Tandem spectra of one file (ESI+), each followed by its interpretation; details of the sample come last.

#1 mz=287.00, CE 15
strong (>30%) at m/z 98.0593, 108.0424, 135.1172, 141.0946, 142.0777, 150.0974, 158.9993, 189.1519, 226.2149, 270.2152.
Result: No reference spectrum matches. No confident formula. RT = 351 s

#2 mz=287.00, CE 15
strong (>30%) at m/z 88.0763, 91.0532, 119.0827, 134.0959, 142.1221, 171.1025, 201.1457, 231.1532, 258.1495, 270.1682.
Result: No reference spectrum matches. No confident formula. RT = 395 s

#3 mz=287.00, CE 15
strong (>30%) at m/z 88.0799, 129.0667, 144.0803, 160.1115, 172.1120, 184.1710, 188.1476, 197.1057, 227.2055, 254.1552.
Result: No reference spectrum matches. No confident formula. RT = 403 s

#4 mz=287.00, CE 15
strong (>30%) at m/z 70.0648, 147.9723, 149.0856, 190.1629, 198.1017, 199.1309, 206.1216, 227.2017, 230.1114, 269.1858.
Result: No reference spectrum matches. No confident formula. Low-mass fragments fit 70.0648 C4H8N+. RT = 416 s

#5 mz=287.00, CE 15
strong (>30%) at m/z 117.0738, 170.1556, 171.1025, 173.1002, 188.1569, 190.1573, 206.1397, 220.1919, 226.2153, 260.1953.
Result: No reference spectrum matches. No confident formula. RT = 363 s

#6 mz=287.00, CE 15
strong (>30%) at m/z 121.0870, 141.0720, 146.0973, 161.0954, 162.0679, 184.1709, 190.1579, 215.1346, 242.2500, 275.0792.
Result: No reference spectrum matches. No confident formula. RT = 338 s

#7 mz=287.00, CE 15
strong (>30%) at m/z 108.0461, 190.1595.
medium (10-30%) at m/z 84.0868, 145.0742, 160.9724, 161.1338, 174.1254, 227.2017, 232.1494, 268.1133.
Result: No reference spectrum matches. No confident formula. RT = 426 s

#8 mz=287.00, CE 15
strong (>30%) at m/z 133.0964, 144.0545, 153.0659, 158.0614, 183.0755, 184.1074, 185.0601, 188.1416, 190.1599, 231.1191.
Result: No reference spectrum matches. No confident formula. RT = 420 s

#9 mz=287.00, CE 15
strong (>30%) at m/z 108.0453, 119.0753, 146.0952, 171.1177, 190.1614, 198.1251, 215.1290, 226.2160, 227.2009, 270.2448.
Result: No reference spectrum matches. No confident formula. RT = 342 s

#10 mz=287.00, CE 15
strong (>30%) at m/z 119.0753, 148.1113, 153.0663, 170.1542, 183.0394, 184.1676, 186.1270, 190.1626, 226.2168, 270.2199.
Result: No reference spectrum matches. No confident formula. RT = 372 s

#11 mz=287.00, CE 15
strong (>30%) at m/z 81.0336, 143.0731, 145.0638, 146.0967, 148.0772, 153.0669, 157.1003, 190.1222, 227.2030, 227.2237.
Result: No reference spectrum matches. No confident formula. Low-mass fragments fit 81.0336 C5H5O+. RT = 405 s

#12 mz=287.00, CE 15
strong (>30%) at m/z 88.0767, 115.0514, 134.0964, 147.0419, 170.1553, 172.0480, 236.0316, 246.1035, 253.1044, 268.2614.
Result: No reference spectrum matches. No confident formula. RT = 344 s

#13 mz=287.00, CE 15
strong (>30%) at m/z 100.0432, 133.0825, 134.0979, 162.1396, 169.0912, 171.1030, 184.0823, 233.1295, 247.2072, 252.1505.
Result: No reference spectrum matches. No confident formula. RT = 411 s

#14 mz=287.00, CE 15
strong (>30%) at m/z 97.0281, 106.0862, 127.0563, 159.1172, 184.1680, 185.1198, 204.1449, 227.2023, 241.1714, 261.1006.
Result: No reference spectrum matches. No confident formula. RT = 349 s

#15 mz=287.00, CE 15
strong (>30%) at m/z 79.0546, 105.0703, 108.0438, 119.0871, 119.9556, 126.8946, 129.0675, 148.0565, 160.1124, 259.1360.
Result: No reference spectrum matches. No confident formula. Low-mass fragments fit 79.0546 C6H7+. RT = 401 s

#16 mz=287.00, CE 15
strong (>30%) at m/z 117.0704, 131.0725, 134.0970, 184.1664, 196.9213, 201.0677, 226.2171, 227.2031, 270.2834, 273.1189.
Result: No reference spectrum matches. No confident formula. RT = 388 s

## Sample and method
Mass spectrometer: Waters SYNAPT G2-S
